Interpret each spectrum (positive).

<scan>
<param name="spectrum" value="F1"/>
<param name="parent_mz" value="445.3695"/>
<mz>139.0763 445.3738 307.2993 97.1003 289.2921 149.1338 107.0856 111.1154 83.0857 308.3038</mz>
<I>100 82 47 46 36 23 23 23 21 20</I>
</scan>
Ion formula C29H49O3+; adduct and structure open. A better scan would help confirm this. Retention time: 12.1 min.
Assigned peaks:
83.0857: C6H11+
97.1003: C7H13+
107.0856: C8H11+
139.0763: C8H11O2+
149.1338: C11H17+
289.2921: C21H37+ loss of C8H12O3
307.2993: C21H39O+ loss of C8H10O2
445.3738: C29H49O3+ (precursor)

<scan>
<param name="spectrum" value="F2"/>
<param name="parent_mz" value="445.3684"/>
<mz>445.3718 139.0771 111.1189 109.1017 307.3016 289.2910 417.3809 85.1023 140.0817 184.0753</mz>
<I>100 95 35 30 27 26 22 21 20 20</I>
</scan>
Best ion formula, uncertain: C29H49O3+. Retention time: 12.1 min.
Assigned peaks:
85.1023: C6H13+
109.1017: C8H13+
111.1189: C8H15+
139.0771: C8H11O2+
289.2910: C21H37+ loss of C8H12O3
307.3016: C21H39O+ loss of C8H10O2
445.3718: C29H49O3+ (precursor)

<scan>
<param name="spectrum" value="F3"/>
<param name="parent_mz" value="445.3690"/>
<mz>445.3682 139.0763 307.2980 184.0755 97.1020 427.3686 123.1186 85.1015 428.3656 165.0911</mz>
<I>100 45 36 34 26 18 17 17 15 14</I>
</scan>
By mass alone: 123.1186 C9H15+, 97.1020 C7H13+, 85.1015 C6H13+. Retention time: 12.1 min.

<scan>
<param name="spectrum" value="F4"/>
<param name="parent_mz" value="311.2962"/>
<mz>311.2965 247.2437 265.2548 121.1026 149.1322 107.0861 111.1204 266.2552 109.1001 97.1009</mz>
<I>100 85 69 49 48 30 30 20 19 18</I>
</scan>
Ion C20H39O2+, likely [M+H]+ of C20H38O2; structure open. Class: Fatty Acyls. Retention time: 12.1 min.
Assigned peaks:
97.1009: C7H13+
107.0861: C8H11+
121.1026: C9H13+ loss of C11H26O2
149.1322: C11H17+ loss of C9H22O2
247.2437: C18H31+ loss of C2H8O2
265.2548: C18H33O+ loss of C2H6O
311.2965: C20H39O2+ (precursor)

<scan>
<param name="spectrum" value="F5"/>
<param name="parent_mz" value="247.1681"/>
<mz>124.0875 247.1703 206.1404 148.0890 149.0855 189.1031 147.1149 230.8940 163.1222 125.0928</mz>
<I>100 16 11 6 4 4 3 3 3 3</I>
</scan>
Best ion formula, uncertain: C12H19N6+. A better scan would help confirm this. Retention time: 12.2 min.
Assigned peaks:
124.0875: C6H10N3+ loss of C6H9N3
148.0890: C8H10N3+ loss of C4H9N3
206.1404: C10H16N5+ loss of C2H3N
247.1703: C12H19N6+ (precursor)

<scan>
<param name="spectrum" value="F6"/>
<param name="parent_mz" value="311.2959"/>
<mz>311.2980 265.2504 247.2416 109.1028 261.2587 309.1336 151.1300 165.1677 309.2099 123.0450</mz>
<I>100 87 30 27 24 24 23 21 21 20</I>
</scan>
Best ion formula, uncertain: C20H39O2+. Retention time: 12.2 min.

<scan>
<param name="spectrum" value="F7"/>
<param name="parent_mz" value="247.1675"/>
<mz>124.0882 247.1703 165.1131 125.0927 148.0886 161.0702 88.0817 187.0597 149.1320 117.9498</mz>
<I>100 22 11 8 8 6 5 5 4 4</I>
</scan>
Best ion formula, uncertain: C12H19N6+. Retention time: 12.2 min.
Assigned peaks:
124.0882: C6H10N3+ loss of C6H9N3
148.0886: C8H10N3+ loss of C4H9N3
165.1131: C8H13N4+ loss of C4H6N2
247.1703: C12H19N6+ (precursor)

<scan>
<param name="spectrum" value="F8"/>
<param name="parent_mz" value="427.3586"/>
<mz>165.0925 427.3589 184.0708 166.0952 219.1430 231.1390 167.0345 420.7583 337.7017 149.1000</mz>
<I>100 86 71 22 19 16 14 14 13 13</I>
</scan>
Not annotated. Retention time: 12.2 min.

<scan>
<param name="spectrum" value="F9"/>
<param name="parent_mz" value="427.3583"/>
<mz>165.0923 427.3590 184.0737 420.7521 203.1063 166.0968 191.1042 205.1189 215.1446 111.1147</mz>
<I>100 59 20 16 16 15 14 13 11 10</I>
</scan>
Best ion formula, uncertain: C29H47O2+. Class: Prenol lipids. Retention time: 12.2 min.
Assigned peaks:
165.0923: C10H13O2+
203.1063: C13H15O2+
215.1446: C15H19O+
427.3590: C29H47O2+ (precursor)
Possible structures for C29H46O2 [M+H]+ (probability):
CC(C)=CCCC(C)=CCCC(C)CCCC1(C)CCc2c(C)c(O)c(C)c(C)c2O1: 21%
other: 79%

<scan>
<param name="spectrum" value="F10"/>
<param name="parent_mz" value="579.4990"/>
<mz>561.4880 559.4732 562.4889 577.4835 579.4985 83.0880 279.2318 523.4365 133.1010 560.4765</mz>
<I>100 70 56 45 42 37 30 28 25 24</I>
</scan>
Best ion formula, uncertain: C36H67O5+. Retention time: 12.2 min.

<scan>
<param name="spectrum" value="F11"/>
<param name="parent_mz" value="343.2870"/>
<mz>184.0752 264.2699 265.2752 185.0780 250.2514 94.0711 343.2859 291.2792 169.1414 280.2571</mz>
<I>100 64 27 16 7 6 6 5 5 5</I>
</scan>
Candidate ion formulas, none certain: C21H35N4+ 0.10. Retention time: 12.2 min.

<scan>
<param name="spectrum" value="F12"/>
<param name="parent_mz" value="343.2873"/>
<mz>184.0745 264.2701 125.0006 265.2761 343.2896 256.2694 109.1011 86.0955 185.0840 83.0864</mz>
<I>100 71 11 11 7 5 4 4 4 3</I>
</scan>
Candidate ion formulas, none certain: C21H35N4+ 0.18. Retention time: 12.3 min.

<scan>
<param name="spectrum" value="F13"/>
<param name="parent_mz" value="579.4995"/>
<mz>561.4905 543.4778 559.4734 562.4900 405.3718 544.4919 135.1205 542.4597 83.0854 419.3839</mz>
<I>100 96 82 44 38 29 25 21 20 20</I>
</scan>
Best ion formula, uncertain: C36H67O5+. Retention time: 12.4 min.

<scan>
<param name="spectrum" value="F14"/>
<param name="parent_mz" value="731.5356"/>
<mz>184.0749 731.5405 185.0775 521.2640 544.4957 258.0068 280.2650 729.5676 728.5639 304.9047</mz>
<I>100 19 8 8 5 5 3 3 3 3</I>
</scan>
Best ion formula, uncertain: C39H76N2O8P+. Retention time: 12.4 min.
Assigned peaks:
184.0749: C5H15NO4P+
544.4957: C32H66NO5+ loss of C7H10NO3P
731.5405: C39H76N2O8P+ (precursor)

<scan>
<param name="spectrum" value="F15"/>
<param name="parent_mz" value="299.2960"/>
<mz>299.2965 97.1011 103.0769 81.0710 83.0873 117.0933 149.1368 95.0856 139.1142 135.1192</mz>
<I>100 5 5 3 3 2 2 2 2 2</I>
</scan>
Ion C19H39O2+, likely [M+H]+ of C19H38O2; structure open. Retention time: 12.4 min.

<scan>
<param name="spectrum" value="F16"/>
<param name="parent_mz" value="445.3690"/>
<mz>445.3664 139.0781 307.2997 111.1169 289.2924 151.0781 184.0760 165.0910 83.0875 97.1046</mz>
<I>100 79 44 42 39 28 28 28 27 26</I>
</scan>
By mass alone: 111.1169 C8H15+. Retention time: 12.4 min.

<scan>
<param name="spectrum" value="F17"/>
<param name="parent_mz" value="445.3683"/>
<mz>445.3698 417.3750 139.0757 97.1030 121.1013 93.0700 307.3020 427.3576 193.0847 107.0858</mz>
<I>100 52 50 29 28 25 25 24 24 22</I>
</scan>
Best ion formula, uncertain: C29H49O3+. Retention time: 12.5 min.
Assigned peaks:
93.0700: C7H9+
97.1030: C7H13+
107.0858: C8H11+
121.1013: C9H13+
139.0757: C8H11O2+
307.3020: C21H39O+ loss of C8H10O2
417.3750: C28H49O2+ loss of CO
427.3576: C29H47O2+ loss of H2O
445.3698: C29H49O3+ (precursor)

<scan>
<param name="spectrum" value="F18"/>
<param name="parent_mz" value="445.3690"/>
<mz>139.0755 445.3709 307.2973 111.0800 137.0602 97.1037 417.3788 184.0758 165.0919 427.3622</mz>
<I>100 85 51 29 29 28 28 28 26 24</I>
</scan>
Best ion formula, uncertain: C29H49O3+. Retention time: 12.5 min.

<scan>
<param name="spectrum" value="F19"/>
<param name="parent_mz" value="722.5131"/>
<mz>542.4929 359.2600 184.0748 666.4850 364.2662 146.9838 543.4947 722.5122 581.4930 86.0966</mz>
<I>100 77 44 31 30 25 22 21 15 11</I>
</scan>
Ion formula C41H73NO7P+; adduct and structure open. Retention time: 12.5 min.
Assigned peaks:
86.0966: C5H12N+
146.9838: C4H4O4P+
184.0748: C5H15NO4P+
359.2600: C23H35O3+
666.4850: C38H69NO6P+ loss of C3H4O
722.5122: C41H73NO7P+ (precursor)

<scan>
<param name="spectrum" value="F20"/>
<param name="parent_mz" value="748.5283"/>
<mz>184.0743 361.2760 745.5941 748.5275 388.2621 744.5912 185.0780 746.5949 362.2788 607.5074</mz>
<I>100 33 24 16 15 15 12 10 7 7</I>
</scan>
Best ion formula, uncertain: C43H75NO7P+. Class: Glycerophospholipids. Retention time: 12.6 min.
Assigned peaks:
184.0743: C5H15NO4P+
361.2760: C23H37O3+
388.2621: C20H39NO4P+
748.5275: C43H75NO7P+ (precursor)

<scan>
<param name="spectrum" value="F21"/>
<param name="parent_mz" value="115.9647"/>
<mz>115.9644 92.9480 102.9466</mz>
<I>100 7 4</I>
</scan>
Reads as inorganic or metal-containing ion. A better scan would help confirm this. Retention time: 12.6 min.

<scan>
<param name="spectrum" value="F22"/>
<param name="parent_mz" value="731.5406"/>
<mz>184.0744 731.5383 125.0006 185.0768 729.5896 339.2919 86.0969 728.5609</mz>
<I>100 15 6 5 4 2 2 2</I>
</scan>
Best ion formula, uncertain: C39H76N2O8P+. Retention time: 12.6 min.
Assigned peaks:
125.0006: C2H6O4P+
184.0744: C5H15NO4P+
731.5383: C39H76N2O8P+ (precursor)

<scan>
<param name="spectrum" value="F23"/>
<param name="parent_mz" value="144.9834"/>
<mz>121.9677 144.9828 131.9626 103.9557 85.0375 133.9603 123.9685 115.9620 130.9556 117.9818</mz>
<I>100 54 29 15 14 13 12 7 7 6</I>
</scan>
Reads as inorganic or metal-containing ion. Retention time: 12.6 min.

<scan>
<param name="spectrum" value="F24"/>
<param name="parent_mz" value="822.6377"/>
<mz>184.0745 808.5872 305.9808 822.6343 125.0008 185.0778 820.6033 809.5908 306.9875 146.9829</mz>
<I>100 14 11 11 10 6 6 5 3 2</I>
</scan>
Ion C48H89NO7P+, likely [M+H]+ of C48H88NO7P; structure open. Class: Glycerophospholipids. A better scan would help confirm this. Retention time: 12.6 min.
Assigned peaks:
125.0008: C2H6O4P+
184.0745: C5H15NO4P+
822.6343: C48H89NO7P+ (precursor)

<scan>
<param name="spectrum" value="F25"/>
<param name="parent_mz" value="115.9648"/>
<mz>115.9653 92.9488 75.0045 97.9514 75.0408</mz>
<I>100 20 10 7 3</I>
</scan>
Reads as inorganic or metal-containing ion. A better scan would help confirm this. Retention time: 12.6 min.

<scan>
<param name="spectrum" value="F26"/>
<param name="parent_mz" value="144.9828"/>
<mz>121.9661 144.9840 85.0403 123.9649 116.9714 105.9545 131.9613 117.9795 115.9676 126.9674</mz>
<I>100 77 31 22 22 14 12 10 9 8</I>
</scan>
Reads as inorganic or metal-containing ion. Retention time: 12.6 min.

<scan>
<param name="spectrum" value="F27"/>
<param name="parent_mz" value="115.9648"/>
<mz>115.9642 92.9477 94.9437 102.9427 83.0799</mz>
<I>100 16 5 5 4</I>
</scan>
Reads as inorganic or metal-containing ion. A better scan would help confirm this. Retention time: 12.6 min.

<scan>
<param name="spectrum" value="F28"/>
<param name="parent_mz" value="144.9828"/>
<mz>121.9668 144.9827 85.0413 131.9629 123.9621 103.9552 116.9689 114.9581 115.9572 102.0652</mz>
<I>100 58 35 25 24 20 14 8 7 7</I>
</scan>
Reads as inorganic or metal-containing ion. Retention time: 12.6 min.

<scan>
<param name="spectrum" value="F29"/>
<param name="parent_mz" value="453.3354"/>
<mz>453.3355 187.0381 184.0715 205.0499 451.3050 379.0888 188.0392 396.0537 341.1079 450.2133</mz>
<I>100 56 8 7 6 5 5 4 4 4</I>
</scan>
Unassigned. Retention time: 12.7 min.

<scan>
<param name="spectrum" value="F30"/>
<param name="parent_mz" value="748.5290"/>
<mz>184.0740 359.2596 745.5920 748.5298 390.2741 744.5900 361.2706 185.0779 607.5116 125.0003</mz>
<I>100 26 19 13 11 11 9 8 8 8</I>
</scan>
Ion formula C43H75NO7P+; adduct and structure open. Class: Glycerophospholipids. A better scan would help confirm this. Retention time: 12.7 min.
Assigned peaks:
125.0003: C2H6O4P+
184.0740: C5H15NO4P+
359.2596: C23H35O3+
607.5116: C41H67O3+ loss of C2H8NO4P
748.5298: C43H75NO7P+ (precursor)

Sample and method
Sample origin: Homo sapiens
MS platform: maXis 4G
Preparation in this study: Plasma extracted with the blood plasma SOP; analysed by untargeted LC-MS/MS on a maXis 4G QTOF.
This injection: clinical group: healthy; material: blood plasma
Dataset: Nobel twin study blood plasma
